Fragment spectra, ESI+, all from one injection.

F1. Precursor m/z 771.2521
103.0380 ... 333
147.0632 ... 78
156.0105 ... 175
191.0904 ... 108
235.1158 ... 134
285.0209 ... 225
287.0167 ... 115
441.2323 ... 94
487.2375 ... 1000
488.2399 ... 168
Small ions: 103.0380 C4H7O3+. Retention 168 s.

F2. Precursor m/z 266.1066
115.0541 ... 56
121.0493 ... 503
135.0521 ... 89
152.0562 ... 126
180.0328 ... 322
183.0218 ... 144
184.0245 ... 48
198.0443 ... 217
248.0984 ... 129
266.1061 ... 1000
Neutral losses: C5H8 to 198.0443. Small ions: 115.0541 C9H7+. Retention 197 s.

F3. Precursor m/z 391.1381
239.0707 ... 67 = C15H11O3+ (loss of C5H12O5)
253.0841 ... 131 = C16H13O3+ (loss of C4H10O5)
271.0952 ... 310 = C16H15O4+ (loss of C4H8O4)
272.0965 ... 50
281.0794 ... 193 = C17H13O4+ (loss of C3H10O4)
313.1065 ... 648 = C18H17O5+ (loss of C2H6O3)
314.1089 ... 129
355.1172 ... 1000 = C20H19O6+ (loss of 2 H2O)
356.1202 ... 219
373.1279 ... 310 = C20H21O7+ (loss of H2O)
Ion C20H23O8+, likely [M+H]+ of C20H22O8; structure open. (p = 0.85). Retention 206 s.
Chance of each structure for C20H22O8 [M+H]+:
COc1cc(CCC(=O)O)cc(-c2cc(CCC(=O)O)cc(OC)c2O)c1O 0.30
COc1ccc(-c2c(CCC(=O)O)cc(OC)c(OC)c2OC)c(C(=O)O)c1 0.04
other 0.66

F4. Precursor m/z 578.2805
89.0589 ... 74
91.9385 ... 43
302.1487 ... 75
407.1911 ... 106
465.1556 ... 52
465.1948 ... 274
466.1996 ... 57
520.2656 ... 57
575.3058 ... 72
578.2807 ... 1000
Small ions: 89.0589 C4H9O2+. Retention 209 s.

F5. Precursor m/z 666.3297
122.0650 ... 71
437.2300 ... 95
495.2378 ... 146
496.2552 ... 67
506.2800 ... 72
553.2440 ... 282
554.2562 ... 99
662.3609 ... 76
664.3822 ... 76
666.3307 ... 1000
No confident match or formula. Retention 213 s.

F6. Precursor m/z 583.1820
195.0682 ... 267
259.0973 ... 238 = C15H15O4+
283.0958 ... 297 = C17H15O4+
301.1117 ... 267 = C10H21O10+
327.0930 ... 439 = C11H19O11+
329.1011 ... 558 = C18H17O6+
547.1591 ... 1000 = C30H27O10+ (loss of 2 H2O)
565.1656 ... 452 = C30H29O11+ (loss of H2O)
566.1696 ... 224
581.3649 ... 248
Best ion formula, uncertain: C30H31O12+. (p = 0.60). Retention 226 s.

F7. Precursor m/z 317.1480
185.1024 ... 100
186.1142 ... 122 = C12H14N2+•
201.1389 ... 120 = C13H17N2+ (loss of C4H4O4)
229.1329 ... 677 = C14H17N2O+ (loss of C3H4O3)
257.1288 ... 629 = C15H17N2O2+ (loss of C2H4O2)
258.1312 ... 187
271.1449 ... 365 = C16H19N2O2+ (loss of CH2O2)
289.1544 ... 795 = C16H21N2O3+ (loss of CO)
299.1367 ... 455 = C17H19N2O3+ (loss of H2O)
317.1507 ... 1000 = C17H21N2O4+ (precursor)
Ion C17H21N2O4+, likely [M+H]+ of C17H20N2O4; structure open. A better scan would help confirm this. (p = 0.70). Retention 242 s.

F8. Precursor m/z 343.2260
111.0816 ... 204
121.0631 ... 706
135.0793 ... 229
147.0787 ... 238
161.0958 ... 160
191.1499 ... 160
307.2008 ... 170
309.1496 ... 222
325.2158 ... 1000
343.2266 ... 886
Ion C22H31O3+, likely [M+H]+ of C22H30O3; structure open. Retention 252 s.

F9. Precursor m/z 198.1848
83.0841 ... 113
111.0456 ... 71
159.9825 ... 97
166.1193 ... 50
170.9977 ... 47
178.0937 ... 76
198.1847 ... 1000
Best ion formula, uncertain: C12H24NO+. Retention 260 s.

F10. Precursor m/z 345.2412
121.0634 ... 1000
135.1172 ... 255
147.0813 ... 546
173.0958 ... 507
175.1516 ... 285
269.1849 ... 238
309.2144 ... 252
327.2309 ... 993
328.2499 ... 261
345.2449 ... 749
Neutral losses: H2O to 327.2309. Small ions: 135.1172 C10H15+. Retention 265 s.

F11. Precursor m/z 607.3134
150.0885 ... 331
168.1009 ... 306 = C9H14NO2+
229.1305 ... 248
271.1429 ... 269 = C16H19N2O2+
289.1543 ... 1000 = C16H21N2O3+
290.1547 ... 240 = C20H20NO+
293.1835 ... 593 = C16H25N2O3+
294.1938 ... 198 = C16H26N2O3+•
605.3487 ... 267
607.3126 ... 357 = C33H43N4O7+ (precursor)
Best ion formula, uncertain: C33H43N4O7+. (p = 0.51). Retention 270 s.

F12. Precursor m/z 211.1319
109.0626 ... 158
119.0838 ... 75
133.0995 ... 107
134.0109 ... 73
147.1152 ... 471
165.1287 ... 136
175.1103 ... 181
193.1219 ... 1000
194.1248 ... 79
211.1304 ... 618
Neutral losses: H2O to 193.1219, 2 H2O to 175.1103, CH2O2 + H2O to 147.1152. Retention 279 s.

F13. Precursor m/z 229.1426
83.0829 ... 119
121.0998 ... 110
123.1162 ... 138 = C9H15+ (loss of C3H6O4)
133.0989 ... 114
147.1169 ... 398 = C11H15+ (loss of CH6O4)
155.0672 ... 167
165.1261 ... 250 = C11H17O+ (loss of CH2O2 + H2O)
193.1217 ... 1000 = C12H17O2+ (loss of 2 H2O)
211.1313 ... 480 = C12H19O3+ (loss of H2O)
212.1426 ... 108
Best ion formula, uncertain: C12H21O4+. Another ion of the same compound would help confirm this. (p = 0.74). Retention 280 s.

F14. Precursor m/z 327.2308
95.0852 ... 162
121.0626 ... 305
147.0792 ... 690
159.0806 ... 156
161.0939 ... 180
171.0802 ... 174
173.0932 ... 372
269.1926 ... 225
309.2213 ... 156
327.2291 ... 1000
Ion C22H31O2+, likely [M+H]+ of C22H30O2; structure open. Retention 282 s.

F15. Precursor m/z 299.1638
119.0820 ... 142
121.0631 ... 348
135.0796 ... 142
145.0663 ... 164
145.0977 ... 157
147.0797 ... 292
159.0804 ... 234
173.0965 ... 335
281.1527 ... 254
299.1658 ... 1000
Ion formula C19H23O3+; adduct and structure open. Retention 283 s.

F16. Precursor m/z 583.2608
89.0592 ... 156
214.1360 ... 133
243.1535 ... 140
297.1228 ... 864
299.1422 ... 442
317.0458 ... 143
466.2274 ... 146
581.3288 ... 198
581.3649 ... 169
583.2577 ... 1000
Small ions: 89.0592 C4H9O2+. Retention 284 s.

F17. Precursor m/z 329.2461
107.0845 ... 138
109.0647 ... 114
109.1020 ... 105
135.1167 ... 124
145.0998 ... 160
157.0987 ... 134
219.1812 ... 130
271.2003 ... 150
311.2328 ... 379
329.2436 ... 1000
Small ions: 135.1167 C10H15+, 107.0845 C8H11+. Retention 293 s.

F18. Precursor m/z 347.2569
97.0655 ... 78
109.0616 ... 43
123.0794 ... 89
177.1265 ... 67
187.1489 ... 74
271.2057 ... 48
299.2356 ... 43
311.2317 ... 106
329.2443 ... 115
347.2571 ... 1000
Ion C22H35O3+, likely [M+H]+ of C22H34O3; structure open. Retention 294 s.

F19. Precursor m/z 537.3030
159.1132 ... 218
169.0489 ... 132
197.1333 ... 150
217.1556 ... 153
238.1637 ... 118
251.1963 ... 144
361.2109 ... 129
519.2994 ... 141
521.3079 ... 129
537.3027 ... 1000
Best ion formula, uncertain: C27H46NaO9+. Retention 296 s.

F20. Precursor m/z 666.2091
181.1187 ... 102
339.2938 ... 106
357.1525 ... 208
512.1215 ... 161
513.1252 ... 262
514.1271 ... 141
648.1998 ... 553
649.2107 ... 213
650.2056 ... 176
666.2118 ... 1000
Neutral losses: H2O to 648.1998. Formula candidates: C22H41N3O18P+ (77% of fragment height). Retention 310 s.

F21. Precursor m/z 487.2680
151.0383 ... 276 = C8H7O3+
183.0660 ... 161
183.1156 ... 193 = C14H15+
243.1741 ... 382 = C17H23O+
244.1761 ... 346
377.2122 ... 209 = C25H29O3+ (loss of C3H10O4)
395.2174 ... 366
409.2464 ... 171
427.2444 ... 1000 = C26H35O5+ (loss of C2H4O2)
428.2479 ... 304
Best ion formula, uncertain: C28H39O7+. (p = 0.84). Retention 318 s.

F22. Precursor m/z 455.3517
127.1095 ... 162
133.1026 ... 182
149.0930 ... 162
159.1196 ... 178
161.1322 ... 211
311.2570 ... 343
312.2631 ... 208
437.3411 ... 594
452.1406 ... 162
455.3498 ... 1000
Ion formula C30H47O3+; adduct and structure open. Retention 321 s.

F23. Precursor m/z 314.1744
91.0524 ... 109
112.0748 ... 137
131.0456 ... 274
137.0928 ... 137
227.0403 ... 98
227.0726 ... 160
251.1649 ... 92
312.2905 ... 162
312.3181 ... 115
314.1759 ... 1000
Best ion formula, uncertain: C19H24NO3+. A better scan would help confirm this. Retention 322 s.

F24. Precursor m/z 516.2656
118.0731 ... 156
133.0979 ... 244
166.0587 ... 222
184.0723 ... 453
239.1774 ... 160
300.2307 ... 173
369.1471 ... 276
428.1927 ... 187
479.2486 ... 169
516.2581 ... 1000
No annotation. Retention 324 s.

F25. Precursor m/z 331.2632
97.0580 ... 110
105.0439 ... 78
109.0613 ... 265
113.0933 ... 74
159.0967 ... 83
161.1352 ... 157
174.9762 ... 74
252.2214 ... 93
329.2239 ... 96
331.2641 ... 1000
Best ion formula, uncertain: C22H35O2+. Retention 338 s.

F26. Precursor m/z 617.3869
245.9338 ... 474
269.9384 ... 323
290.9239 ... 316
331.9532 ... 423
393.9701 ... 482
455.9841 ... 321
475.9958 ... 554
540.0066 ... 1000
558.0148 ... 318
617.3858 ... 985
Best ion formula, uncertain: C30H58NaO11+. The call may need more than this one scan. Much of the strong signal is not assigned to this ion. Retention 359 s.

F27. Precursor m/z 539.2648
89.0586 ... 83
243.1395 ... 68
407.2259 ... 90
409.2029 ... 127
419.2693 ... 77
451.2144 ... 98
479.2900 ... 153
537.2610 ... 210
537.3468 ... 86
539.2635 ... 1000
Small ions: 89.0586 C4H9O2+. Retention 363 s.

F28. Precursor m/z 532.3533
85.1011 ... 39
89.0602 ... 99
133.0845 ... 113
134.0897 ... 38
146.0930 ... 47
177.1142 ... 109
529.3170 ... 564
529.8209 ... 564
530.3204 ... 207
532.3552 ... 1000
Small ions: 89.0602 C4H9O2+, 85.1011 C6H13+. Retention 377 s.

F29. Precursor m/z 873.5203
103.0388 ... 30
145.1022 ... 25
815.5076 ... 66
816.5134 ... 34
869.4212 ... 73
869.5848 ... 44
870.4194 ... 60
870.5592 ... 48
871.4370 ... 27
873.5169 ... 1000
Small ions: 103.0388 C4H7O3+. Retention 380 s.

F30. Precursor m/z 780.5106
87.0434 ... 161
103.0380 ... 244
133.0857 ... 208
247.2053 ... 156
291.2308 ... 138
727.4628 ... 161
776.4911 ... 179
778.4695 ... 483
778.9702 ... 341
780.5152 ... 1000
Small ions: 103.0380 C4H7O3+, 87.0434 C4H7O2+. Retention 381 s.

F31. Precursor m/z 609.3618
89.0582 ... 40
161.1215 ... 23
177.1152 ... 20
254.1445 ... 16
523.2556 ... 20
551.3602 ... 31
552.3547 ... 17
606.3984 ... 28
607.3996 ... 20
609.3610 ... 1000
Best ion formula, uncertain: C31H54NaO10+. Another ion of the same compound would help confirm this. Retention 383 s.

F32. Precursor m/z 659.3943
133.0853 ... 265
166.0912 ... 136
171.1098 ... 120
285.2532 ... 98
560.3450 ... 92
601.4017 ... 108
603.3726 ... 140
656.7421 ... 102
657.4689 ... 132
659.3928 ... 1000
No confident match or formula. Retention 397 s.

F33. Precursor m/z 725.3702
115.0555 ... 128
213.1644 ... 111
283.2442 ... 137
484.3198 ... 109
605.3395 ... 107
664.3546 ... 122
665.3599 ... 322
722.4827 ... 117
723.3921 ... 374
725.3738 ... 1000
Best ion formula, uncertain: C35H58NaO14+. A better scan would help confirm this. Retention 408 s.

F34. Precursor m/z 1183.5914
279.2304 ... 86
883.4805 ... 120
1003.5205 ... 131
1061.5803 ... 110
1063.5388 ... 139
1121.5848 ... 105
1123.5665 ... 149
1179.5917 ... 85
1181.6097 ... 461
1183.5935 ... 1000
Neutral losses: C2H4O2 to 1123.5665. Retention 414 s.

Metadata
Species: Homo sapiens
Mass spectrometer: maXis
Study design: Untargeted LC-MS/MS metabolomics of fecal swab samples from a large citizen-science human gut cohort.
Material: feces
Extract: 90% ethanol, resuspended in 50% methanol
Clinical group: unhealthy (not otherwise specified)
Study: AmericanGut3K dataset
Tags: Fecal
